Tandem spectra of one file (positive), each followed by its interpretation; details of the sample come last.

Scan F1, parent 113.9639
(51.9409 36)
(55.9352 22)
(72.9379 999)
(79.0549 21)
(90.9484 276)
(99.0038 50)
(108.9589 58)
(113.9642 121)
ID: Probably not a sample metabolite as such: iron adduct ion, FeC2H4NO+. Confidence 0.97.

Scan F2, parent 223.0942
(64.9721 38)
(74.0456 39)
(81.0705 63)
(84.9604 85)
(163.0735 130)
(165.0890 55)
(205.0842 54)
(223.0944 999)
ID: Tentative composition C10H16NaO4+. Confidence 0.73.
Possible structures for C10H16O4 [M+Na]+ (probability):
dimethyl (1R,2R)-cyclohexane-1,2-dicarboxylate, COC(=O)C1CCCCC1C(=O)OC 0.20
methyl 2-[(1S,2R)-2-acetyloxycyclopentyl]acetate, COC(=O)CC1CCCC1OC(C)=O 0.03
[(1R,3S)-3-acetyloxycyclohexyl] acetate, CC(=O)OC1CCCC(OC(C)=O)C1 0.03
methyl 4-acetyloxycyclohexane-1-carboxylate, COC(=O)C1CCC(OC(C)=O)CC1 0.03
none of these 0.71
Peak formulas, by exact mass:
81.0705 = C6H9+
163.0735 = C8H12NaO2+
165.0890 = C8H14NaO2+
205.0842 = C10H14NaO3+
223.0944 = C10H16NaO4+ (precursor)

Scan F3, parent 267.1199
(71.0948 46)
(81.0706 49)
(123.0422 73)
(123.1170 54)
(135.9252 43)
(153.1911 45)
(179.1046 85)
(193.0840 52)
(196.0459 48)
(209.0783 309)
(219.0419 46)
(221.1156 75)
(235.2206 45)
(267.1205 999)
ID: Tentative composition C12H20NaO5+. This spectrum alone may not be enough to confirm it. Confidence 0.76.
Peak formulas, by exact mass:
81.0706 = C6H9+
123.0422 = C5H8NaO2+
123.1170 = C9H15+
179.1046 = C9H16NaO2+
193.0840 = C9H14NaO3+
209.0783 = C9H14NaO4+
221.1156 = C11H18NaO3+
267.1205 = C12H20NaO5+ (precursor)

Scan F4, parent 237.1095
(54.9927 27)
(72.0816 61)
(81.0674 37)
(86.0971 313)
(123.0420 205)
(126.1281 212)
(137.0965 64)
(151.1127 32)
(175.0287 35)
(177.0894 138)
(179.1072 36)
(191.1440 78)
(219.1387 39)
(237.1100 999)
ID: Mass differences fit C2H4O2 to 177.0894. Low-mass fragments fit 151.1127 C10H15O+, 137.0965 C9H13O+.

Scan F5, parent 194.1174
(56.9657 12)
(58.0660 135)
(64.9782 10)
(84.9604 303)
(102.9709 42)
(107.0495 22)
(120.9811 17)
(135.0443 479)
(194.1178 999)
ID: Tentatively (4-carboxyphenyl)methyl-trimethylazanium, C[N+](C)(C)Cc1ccc(C(=O)O)cc1 (C11H16NO2, [M]+). Confidence 0.53.
Possible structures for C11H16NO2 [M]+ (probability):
(4-carboxyphenyl)methyl-trimethylazanium, C[N+](C)(C)Cc1ccc(C(=O)O)cc1 0.53
(3-carboxyphenyl)methyl-trimethylazanium, C[N+](C)(C)Cc1cccc(C(=O)O)c1 0.05
none of these 0.42
Peak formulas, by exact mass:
58.0660 = C3H8N+
107.0495 = C7H7O+
135.0443 = C8H7O2+
194.1178 = C11H16NO2+ (precursor)

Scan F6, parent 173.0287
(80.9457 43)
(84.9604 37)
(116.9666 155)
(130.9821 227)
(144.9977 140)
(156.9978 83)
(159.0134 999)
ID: Probably not a sample metabolite as such: magnesium adduct ion, MgC4H6N4ONa+. Confidence 0.83.

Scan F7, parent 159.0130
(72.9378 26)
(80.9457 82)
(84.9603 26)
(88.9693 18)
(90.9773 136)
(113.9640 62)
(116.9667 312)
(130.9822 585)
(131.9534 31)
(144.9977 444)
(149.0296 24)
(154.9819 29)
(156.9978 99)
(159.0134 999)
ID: Likely inorganic or metal-containing ion. Confidence 0.80.

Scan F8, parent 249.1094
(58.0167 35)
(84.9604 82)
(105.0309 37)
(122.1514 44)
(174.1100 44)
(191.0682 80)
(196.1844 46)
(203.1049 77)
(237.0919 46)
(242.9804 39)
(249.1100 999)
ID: Tentative composition C12H18NaO4+. This spectrum alone may not be enough to confirm it.

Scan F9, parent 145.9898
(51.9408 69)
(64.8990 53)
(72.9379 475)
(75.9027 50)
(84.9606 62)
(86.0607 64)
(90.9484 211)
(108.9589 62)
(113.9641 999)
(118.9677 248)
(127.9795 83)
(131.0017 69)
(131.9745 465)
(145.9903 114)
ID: Likely inorganic or metal-containing ion. Confidence 0.80.

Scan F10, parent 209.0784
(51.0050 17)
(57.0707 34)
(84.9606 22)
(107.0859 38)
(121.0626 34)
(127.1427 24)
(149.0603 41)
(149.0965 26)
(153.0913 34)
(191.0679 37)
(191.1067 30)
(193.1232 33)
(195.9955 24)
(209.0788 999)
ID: Tentative composition C9H14NaO4+. Confidence 0.61.
Peak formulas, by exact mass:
57.0707 = C4H9+
107.0859 = C8H11+
121.0626 = C6H10NaO+
149.0603 = C9H9O2+
191.0679 = C9H12NaO3+
209.0788 = C9H14NaO4+ (precursor)

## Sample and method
Instrument: Q Exactive
Preparation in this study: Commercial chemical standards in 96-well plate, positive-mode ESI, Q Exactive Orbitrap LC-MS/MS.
Sample: method: positive ESI, Q Exactive Orbitrap; material: L-CARNITINE; run type: standard
Study: MSMS-Chooser - GNPS00005
Accession: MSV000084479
